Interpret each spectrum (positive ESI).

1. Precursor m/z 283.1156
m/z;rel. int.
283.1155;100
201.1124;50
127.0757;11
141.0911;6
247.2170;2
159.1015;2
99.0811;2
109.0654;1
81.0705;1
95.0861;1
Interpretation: Ion formula probably C12H20NaO6+. Confidence 0.76. Retention time: 6.1 min.
Ranked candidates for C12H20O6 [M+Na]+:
COC1(C)CC(OC(C)=O)OC(C)C1OC(C)=O: 10%
2,2-bis(acetyloxymethyl)butyl acetate, CCC(COC(C)=O)(COC(C)=O)COC(C)=O: 7%
other: 83%
Peak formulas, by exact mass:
m/z 127.0757 C7H11O2+
m/z 141.0911 C8H13O2+
m/z 201.1124 C10H17O4+ (loss of C2H3NaO2)
m/z 283.1155 C12H20NaO6+ precursor

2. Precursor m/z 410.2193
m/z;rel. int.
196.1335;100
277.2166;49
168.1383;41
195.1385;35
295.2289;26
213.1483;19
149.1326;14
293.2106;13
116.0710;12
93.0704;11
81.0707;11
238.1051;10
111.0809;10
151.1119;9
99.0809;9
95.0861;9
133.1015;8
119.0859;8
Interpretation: Candidate ion formulas, none certain: C21H32NO7+ (score 0.34, explains 100%). By mass alone: 149.1326 C11H17+, 133.1015 C10H13+, 119.0859 C9H11+, 116.0710 C5H10NO2+, 95.0861 C7H11+, 93.0704 C7H9+, 81.0707 C6H9+. Retention time: 6.1 min.

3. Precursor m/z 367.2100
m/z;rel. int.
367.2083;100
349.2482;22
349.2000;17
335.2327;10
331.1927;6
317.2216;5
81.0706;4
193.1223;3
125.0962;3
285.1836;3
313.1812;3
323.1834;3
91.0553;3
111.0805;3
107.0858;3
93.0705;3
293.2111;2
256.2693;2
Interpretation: Ion formula probably C18H32NaO6+. Confidence 0.52. Retention time: 6.2 min.
Peak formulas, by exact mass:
m/z 81.0706 C6H9+
m/z 91.0553 C7H7+
m/z 93.0705 C7H9+
m/z 107.0858 C8H11+
m/z 111.0805 C7H11O+
m/z 125.0962 C8H13O+
m/z 193.1223 C12H17O2+
m/z 293.2111 C16H30NaO3+ (loss of C2H2O3)
m/z 323.1834 C16H28NaO5+ (loss of C2H4O)
m/z 349.2000 C18H30NaO5+ (loss of H2O)
m/z 367.2083 C18H32NaO6+ precursor

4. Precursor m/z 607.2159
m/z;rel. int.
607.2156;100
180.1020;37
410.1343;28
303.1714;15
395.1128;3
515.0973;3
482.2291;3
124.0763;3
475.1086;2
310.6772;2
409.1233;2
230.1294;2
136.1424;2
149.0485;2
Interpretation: C31H36NaO11+; most likely C31H36O11 as [M+Na]+. No structure assigned. This scan alone may not settle the call. Confidence 0.90. Retention time: 6.2 min.
Peak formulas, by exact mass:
m/z 303.1714 C20H24NaO+
m/z 410.1343 C21H23NaO7+•
m/z 607.2156 C31H36NaO11+ precursor

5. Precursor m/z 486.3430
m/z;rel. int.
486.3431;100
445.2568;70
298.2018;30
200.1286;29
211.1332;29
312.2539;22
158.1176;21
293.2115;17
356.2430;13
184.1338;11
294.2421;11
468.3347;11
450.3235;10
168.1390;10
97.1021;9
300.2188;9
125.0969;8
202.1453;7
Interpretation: Precursor loses H2O to 468.3347, 2 H2O to 450.3235. By mass alone: 125.0969 C8H13O+, 97.1021 C7H13+. Retention time: 6.2 min.

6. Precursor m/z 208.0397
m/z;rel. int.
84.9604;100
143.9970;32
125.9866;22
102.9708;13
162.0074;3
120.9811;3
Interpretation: Reads as calcium adduct ion (CaC7H10N3O2+). Confidence 0.80. Retention time: 6.2 min.

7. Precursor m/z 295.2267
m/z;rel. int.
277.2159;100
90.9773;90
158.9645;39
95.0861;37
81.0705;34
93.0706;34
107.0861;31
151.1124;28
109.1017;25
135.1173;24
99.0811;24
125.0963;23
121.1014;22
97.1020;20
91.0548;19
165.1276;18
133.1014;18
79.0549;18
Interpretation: C18H31O3+; most likely C18H30O3 as [M+H]+. No structure assigned. Confidence 0.81. Retention time: 6.2 min.
Peak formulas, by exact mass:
m/z 79.0549 C6H7+
m/z 81.0705 C6H9+
m/z 91.0548 C7H7+
m/z 93.0706 C7H9+
m/z 95.0861 C7H11+
m/z 97.1020 C7H13+
m/z 99.0811 C6H11O+
m/z 107.0861 C8H11+
m/z 109.1017 C8H13+
m/z 121.1014 C9H13+
m/z 125.0963 C8H13O+
m/z 133.1014 C10H13+
m/z 135.1173 C10H15+
m/z 151.1124 C10H15O+
m/z 165.1276 C11H17O+
m/z 277.2159 C18H29O2+ (loss of H2O)

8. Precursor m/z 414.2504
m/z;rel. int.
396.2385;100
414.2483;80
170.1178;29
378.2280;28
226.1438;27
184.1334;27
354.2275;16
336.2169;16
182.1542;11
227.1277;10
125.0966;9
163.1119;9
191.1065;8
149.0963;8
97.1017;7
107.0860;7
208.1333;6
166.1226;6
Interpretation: Candidate ion formulas, none certain: C21H36NO7+ (score 0.89, explains 100%). Top candidate: [M+H]+ of C21H35NO7. Under C21H36NO7+: peaks explained: 396.2385 C21H34NO6+, 378.2280 C21H32NO5+, 354.2275 C19H32NO5+, 336.2169 C19H30NO4+, 227.1277 C12H19O4+, 226.1438 C12H20NO3+, 208.1333 C12H18NO2+, 191.1065 C12H15O2+, 184.1334 C10H18NO2+, 182.1542 C11H20NO+, 170.1178 C9H16NO2+, 166.1226 C10H16NO+, 163.1119 C11H15O+, 149.0963 C10H13O+, 125.0966 C8H13O+, 107.0860 C8H11+, 97.1017 C7H13+. Retention time: 6.3 min.

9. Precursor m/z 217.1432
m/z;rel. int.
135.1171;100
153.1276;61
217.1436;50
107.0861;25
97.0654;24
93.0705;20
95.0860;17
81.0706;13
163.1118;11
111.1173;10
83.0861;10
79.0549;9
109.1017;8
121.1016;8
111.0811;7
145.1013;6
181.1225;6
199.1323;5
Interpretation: [M+H]+ of C11H20O4, probably Undecanedioic acid, O=C(O)CCCCCCCCCC(=O)O. Confidence 0.84. Retention time: 6.3 min.
Ranked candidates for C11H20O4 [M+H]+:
Undecanedioic acid, O=C(O)CCCCCCCCCC(=O)O: 84%
other: 16%
Peak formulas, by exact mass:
m/z 79.0549 C6H7+
m/z 81.0706 C6H9+
m/z 83.0861 C6H11+
m/z 93.0705 C7H9+
m/z 95.0860 C7H11+
m/z 97.0654 C6H9O+
m/z 107.0861 C8H11+
m/z 109.1017 C8H13+
m/z 111.0811 C7H11O+
m/z 111.1173 C8H15+
m/z 121.1016 C9H13+ (loss of C2H8O4)
m/z 135.1171 C10H15+ (loss of CH6O4)
m/z 145.1013 C11H13+ (loss of H8O4)
m/z 153.1276 C10H17O+ (loss of CH2O2 + H2O)
m/z 163.1118 C11H15O+ (loss of 3 H2O)
m/z 181.1225 C11H17O2+ (loss of 2 H2O)
m/z 217.1436 C11H21O4+ precursor

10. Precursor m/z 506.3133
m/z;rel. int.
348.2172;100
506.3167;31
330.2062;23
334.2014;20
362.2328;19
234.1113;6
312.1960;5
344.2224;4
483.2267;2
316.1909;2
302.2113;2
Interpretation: Candidate ion formulas, none certain: C28H44NO7+ (score 0.28, explains 94%). Retention time: 6.3 min.

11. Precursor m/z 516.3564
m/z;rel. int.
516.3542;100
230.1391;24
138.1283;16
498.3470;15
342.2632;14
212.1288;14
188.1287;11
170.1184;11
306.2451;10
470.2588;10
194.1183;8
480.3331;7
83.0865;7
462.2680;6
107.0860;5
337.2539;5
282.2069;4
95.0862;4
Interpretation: Ion formula probably C27H50NO8+. This scan alone may not settle the call. Confidence 0.83. Retention time: 6.3 min.
Peak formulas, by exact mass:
m/z 83.0865 C6H11+
m/z 95.0862 C7H11+
m/z 107.0860 C8H11+
m/z 138.1283 C9H16N+
m/z 170.1184 C9H16NO2+
m/z 188.1287 C9H18NO3+
m/z 194.1183 C11H16NO2+
m/z 212.1288 C11H18NO3+
m/z 230.1391 C11H20NO4+
m/z 282.2069 C16H28NO3+
m/z 306.2451 C19H32NO2+
m/z 337.2539 C24H33O+
m/z 480.3331 C27H46NO6+ (loss of 2 H2O)
m/z 498.3470 C27H48NO7+ (loss of H2O)
m/z 516.3542 C27H50NO8+ precursor

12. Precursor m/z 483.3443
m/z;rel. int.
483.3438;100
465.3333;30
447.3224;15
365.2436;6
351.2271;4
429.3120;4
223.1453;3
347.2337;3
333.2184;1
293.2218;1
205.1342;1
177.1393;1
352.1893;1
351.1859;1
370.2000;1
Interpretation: Ion formula probably C26H47N2O6+. Confidence 0.59. Retention time: 6.4 min.
Peak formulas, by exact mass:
m/z 223.1453 C12H19N2O2+
m/z 293.2218 C17H29N2O2+
m/z 365.2436 C20H33N2O4+
m/z 429.3120 C26H41N2O3+ (loss of 3 H2O)
m/z 447.3224 C26H43N2O4+ (loss of 2 H2O)
m/z 465.3333 C26H45N2O5+ (loss of H2O)
m/z 483.3438 C26H47N2O6+ precursor

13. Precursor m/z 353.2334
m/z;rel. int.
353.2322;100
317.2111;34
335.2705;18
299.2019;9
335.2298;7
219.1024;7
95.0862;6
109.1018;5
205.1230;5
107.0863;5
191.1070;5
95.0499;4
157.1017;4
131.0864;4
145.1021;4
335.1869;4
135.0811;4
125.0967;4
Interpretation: C20H33O5+; most likely C20H32O5 as [M+H]+. No structure assigned. Confidence 0.84. Retention time: 6.4 min.
Ranked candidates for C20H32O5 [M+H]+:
15-keto Prostaglandin E1, CCCCCC(=O)C=CC1C(O)CC(=O)C1CCCCCCC(=O)O: 44%
other: 56%
Peak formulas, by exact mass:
m/z 95.0499 C6H7O+
m/z 95.0862 C7H11+
m/z 107.0863 C8H11+
m/z 109.1018 C8H13+
m/z 125.0967 C8H13O+
m/z 131.0864 C10H11+
m/z 135.0811 C9H11O+
m/z 145.1021 C11H13+
m/z 157.1017 C12H13+
m/z 191.1070 C12H15O2+
m/z 205.1230 C13H17O2+
m/z 299.2019 C20H27O2+ (loss of 3 H2O)
m/z 317.2111 C20H29O3+ (loss of 2 H2O)
m/z 353.2322 C20H33O5+ precursor

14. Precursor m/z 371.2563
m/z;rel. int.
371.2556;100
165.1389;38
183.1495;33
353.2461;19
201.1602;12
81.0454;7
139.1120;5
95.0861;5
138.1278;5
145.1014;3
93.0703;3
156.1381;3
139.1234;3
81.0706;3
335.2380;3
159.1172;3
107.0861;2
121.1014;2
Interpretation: Candidate ion formulas, none certain: C19H35N2O5+ (score 0.67, explains 97%); C20H31N6O+ (score 0.08, explains 97%). Top candidate: [M+H]+ of C19H34N2O5. Under C19H35N2O5+: fragments: 353.2461 C19H33N2O4+, 201.1602 C10H21N2O2+, 183.1495 C10H19N2O+, 165.1389 C10H17N2+, 159.1172 C12H15+, 156.1381 C9H18NO+, 145.1014 C11H13+, 139.1234 C8H15N2+, 139.1120 C9H15O+, 138.1278 C9H16N+, 121.1014 C9H13+, 107.0861 C8H11+, 95.0861 C7H11+, 93.0703 C7H9+, 81.0706 C6H9+, 81.0454 C4H5N2+. Precursor loses H2O to 353.2461. Retention time: 6.4 min.

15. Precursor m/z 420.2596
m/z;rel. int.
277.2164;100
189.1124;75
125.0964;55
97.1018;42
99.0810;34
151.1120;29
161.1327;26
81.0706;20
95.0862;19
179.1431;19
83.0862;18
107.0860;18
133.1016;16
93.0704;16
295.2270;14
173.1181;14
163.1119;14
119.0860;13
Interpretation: C20H38NO8+; most likely C20H34O8 as [M+NH4]+. No structure assigned. This scan alone may not settle the call. Confidence 0.86. Retention time: 6.4 min.
Ranked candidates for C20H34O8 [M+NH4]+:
hexadecane-1,8,9,16-tetracarboxylic acid, O=C(O)CCCCCCCC(C(=O)O)C(CCCCCCCC(=O)O)C(=O)O: 9%
hexadecane-1,4,5,16-tetracarboxylic acid, O=C(O)CCCCCCCCCCCC(C(=O)O)C(CCCC(=O)O)C(=O)O: 4%
hexadecane-1,7,10,16-tetracarboxylic acid, O=C(O)CCCCCCC(CCC(CCCCCCC(=O)O)C(=O)O)C(=O)O: 3%
other: 84%
Peak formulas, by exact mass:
m/z 81.0706 C6H9+
m/z 83.0862 C6H11+
m/z 93.0704 C7H9+
m/z 95.0862 C7H11+
m/z 97.1018 C7H13+
m/z 99.0810 C6H11O+
m/z 107.0860 C8H11+
m/z 119.0860 C9H11+
m/z 125.0964 C8H13O+
m/z 133.1016 C10H13+
m/z 151.1120 C10H15O+
m/z 161.1327 C12H17+
m/z 163.1119 C11H15O+
m/z 173.1181 C9H17O3+
m/z 179.1431 C12H19O+
m/z 189.1124 C9H17O4+
m/z 277.2164 C18H29O2+
m/z 295.2270 C18H31O3+

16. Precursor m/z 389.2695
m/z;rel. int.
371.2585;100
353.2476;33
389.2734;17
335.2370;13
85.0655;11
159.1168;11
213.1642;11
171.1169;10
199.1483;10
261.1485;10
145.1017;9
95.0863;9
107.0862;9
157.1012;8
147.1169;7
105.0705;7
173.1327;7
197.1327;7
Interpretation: Likely CC(CCC(=O)O)C1CCC2C3C(O)C(O)C4CC(O)CCC4(C)C3CC(O)C12C or a close isomer (C24H40O6, [M+H-2H2O]+). Class: Steroids and steroid derivatives. This scan alone may not settle the call. Confidence 0.77. Retention time: 6.4 min.
Ranked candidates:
3beta,7alpha,12alpha-Trihydroxychol-5-en-24-oic Acid, CC(CCC(=O)O)C1CCC2C3C(O)C=C4CC(O)CCC4(C)C3CC(O)C12C as [M+H-H2O]+: 9%
CC(CCC(=O)O)C1CCC2C3C(O)C(O)C4CC(O)CCC4(C)C3CC(O)C12C as [M+H-2H2O]+: 4%
CC(CCC(=O)O)C1CCC2C3C(=O)C(O)C4CC(O)CCC4(C)C3CCC12C as [M+H-H2O]+: 3%
other: 84%
Peak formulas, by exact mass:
m/z 85.0655 C5H9O+
m/z 95.0863 C7H11+
m/z 105.0705 C8H9+
m/z 107.0862 C8H11+
m/z 145.1017 C11H13+
m/z 147.1169 C11H15+
m/z 157.1012 C12H13+
m/z 159.1168 C12H15+
m/z 171.1169 C13H15+
m/z 173.1327 C13H17+
m/z 197.1327 C15H17+
m/z 199.1483 C15H19+
m/z 213.1642 C16H21+
m/z 261.1485 C16H21O3+
m/z 335.2370 C24H31O+ (loss of 3 H2O)
m/z 353.2476 C24H33O2+ (loss of 2 H2O)
m/z 371.2585 C24H35O3+ (loss of H2O)
m/z 389.2734 C24H37O4+ precursor

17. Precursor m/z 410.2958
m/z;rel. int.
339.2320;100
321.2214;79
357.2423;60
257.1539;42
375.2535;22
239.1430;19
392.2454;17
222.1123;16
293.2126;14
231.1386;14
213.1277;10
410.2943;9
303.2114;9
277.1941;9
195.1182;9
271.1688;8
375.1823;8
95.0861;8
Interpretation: By mass alone: 95.0861 C7H11+. Retention time: 6.5 min.

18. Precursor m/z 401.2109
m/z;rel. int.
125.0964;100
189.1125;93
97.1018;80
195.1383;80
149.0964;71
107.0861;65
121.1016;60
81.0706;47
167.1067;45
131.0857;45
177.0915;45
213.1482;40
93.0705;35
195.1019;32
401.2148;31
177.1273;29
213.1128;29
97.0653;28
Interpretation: Candidate ion formulas, none certain: C19H33N2O5S+ (score 0.24, explains 96%). By mass alone: 131.0857 C10H11+, 121.1016 C9H13+, 107.0861 C8H11+, 97.1018 C7H13+, 97.0653 C6H9O+, 93.0705 C7H9+, 81.0706 C6H9+. Retention time: 6.5 min.

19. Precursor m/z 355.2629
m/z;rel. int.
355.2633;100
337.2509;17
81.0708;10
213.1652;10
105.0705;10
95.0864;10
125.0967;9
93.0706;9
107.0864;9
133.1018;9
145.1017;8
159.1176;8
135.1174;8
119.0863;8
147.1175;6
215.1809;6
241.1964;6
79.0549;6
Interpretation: C24H35O2+; most likely C24H38O4 as [M+H-2H2O]+. No structure assigned. Confidence 0.79. Retention time: 6.5 min.
Ranked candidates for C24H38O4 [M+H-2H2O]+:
12alpha-hydroxy-3-oxo-5beta-cholan-24-oate, CC(CCC(=O)O)C1CCC2C3CCC4CC(=O)CCC4(C)C3CC(O)C12C: 7%
7alpha-hydroxy-3-oxo-5beta-cholan-24-oate, CC(CCC(=O)O)C1CCC2C3C(O)CC4CC(=O)CCC4(C)C3CCC12C: 4%
other: 89%
Peak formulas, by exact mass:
m/z 79.0549 C6H7+
m/z 81.0708 C6H9+
m/z 93.0706 C7H9+
m/z 95.0864 C7H11+
m/z 105.0705 C8H9+
m/z 107.0864 C8H11+
m/z 119.0863 C9H11+
m/z 125.0967 C8H13O+
m/z 133.1018 C10H13+
m/z 135.1174 C10H15+
m/z 145.1017 C11H13+
m/z 147.1175 C11H15+
m/z 159.1176 C12H15+
m/z 213.1652 C16H21+
m/z 215.1809 C16H23+
m/z 241.1964 C18H25+
m/z 355.2633 C24H35O2+ precursor

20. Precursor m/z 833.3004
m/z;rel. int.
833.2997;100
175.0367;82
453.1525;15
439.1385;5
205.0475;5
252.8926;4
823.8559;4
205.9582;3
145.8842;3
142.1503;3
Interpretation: C42H50NaO16+; most likely C42H50O16 as [M+Na]+. No structure assigned. Confidence 0.84. Retention time: 6.5 min.
Ranked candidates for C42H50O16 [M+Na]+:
COc1cc(C(O)C(CO)Oc2c(OC)cc(C3OCC4C(c5cc(OC)c(OC(CO)C(O)c6ccc(O)c(OC)c6)c(OC)c5)OCC34)cc2OC)ccc1O: 22%
COc1cc(C(O)C(CO)Oc2ccc(C(O)C(CO)Oc3c(OC)cc(C4OCC5C(c6cc(OC)c(O)c(OC)c6)OCC45)cc3OC)cc2OC)ccc1O: 6%
COc1cc(C(O)C(CO)Oc2c(OC)cc(C(O)C(CO)Oc3c(OC)cc(C4Oc5c(OC)cc(C=CCO)cc5C4CO)cc3OC)cc2OC)ccc1O: 5%
COc1cc(C(O)C(CO)Oc2c(OC)cc(C3OCC4C(c5cc(OC)c(OC(CO)C(O)c6cccc(O)c6OC)c(OC)c5)OCC34)cc2OC)ccc1O: 4%
other: 63%
Peak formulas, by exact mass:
m/z 175.0367 C8H8NaO3+
m/z 205.0475 C9H10NaO4+
m/z 833.2997 C42H50NaO16+ precursor

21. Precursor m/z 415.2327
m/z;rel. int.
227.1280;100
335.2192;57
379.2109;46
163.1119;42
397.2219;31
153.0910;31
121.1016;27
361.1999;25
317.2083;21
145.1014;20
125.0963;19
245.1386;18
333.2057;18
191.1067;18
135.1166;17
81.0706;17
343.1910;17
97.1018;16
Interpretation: Ion formula probably C21H35O8+. Confidence 0.69. Retention time: 6.6 min.
Peak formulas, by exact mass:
m/z 81.0706 C6H9+
m/z 97.1018 C7H13+
m/z 121.1016 C9H13+
m/z 125.0963 C8H13O+
m/z 135.1166 C10H15+
m/z 145.1014 C11H13+
m/z 153.0910 C9H13O2+
m/z 163.1119 C11H15O+
m/z 191.1067 C12H15O2+
m/z 227.1280 C12H19O4+
m/z 245.1386 C12H21O5+
m/z 333.2057 C20H29O4+ (loss of CH6O4)
m/z 343.1910 C21H27O4+ (loss of H8O4)
m/z 379.2109 C21H31O6+ (loss of 2 H2O)
m/z 397.2219 C21H33O7+ (loss of H2O)

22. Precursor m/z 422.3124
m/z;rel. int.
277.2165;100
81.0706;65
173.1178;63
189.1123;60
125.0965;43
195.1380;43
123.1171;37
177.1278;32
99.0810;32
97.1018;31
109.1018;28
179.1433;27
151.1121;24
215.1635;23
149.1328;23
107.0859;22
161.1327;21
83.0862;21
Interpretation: Likely the lipid MG 18:1;O3 (C21H40O7, [M+NH4]+). Confidence 0.82. Retention time: 6.6 min.
Peak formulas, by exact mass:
m/z 81.0706 C6H9+
m/z 83.0862 C6H11+
m/z 97.1018 C7H13+
m/z 99.0810 C6H11O+
m/z 107.0859 C8H11+
m/z 109.1018 C8H13+
m/z 123.1171 C9H15+
m/z 125.0965 C8H13O+
m/z 149.1328 C11H17+
m/z 151.1121 C10H15O+
m/z 161.1327 C12H17+
m/z 173.1178 C9H17O3+
m/z 177.1278 C12H17O+
m/z 179.1433 C12H19O+
m/z 189.1123 C9H17O4+
m/z 195.1380 C12H19O2+
m/z 277.2165 C18H29O2+

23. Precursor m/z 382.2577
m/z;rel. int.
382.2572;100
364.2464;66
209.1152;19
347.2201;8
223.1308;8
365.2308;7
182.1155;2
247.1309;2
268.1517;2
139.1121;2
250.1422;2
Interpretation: Ion formula probably C19H37NNaO5+. Confidence 0.64. Retention time: 6.6 min.
Peak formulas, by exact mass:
m/z 209.1152 C10H18NaO3+
m/z 223.1308 C11H20NaO3+
m/z 364.2464 C19H35NNaO4+ (loss of H2O)
m/z 365.2308 C19H34NaO5+ (loss of NH3)
m/z 382.2572 C19H37NNaO5+ precursor

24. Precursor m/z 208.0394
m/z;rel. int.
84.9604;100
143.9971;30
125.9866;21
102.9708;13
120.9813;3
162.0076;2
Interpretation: Reads as calcium adduct ion (CaC7H10N3O2+). Confidence 0.80. Retention time: 6.6 min.

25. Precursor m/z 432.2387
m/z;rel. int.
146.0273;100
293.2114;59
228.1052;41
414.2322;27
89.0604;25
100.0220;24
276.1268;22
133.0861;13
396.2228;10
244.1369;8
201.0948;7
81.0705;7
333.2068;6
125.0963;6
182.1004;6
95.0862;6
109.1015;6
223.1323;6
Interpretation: By mass alone: 109.1015 C8H13+, 95.0862 C7H11+, 89.0604 C4H9O2+, 81.0705 C6H9+. Retention time: 6.6 min.

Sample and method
Species: Mus musculus
Instrument: Q Exactive
This injection: health: healthy; material: feces; method: C18 reverse phase, positive ESI, Q Exactive; extract: methanol-water (4:1)
Project: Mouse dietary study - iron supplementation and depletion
Tags: Dietary study, iron, metals
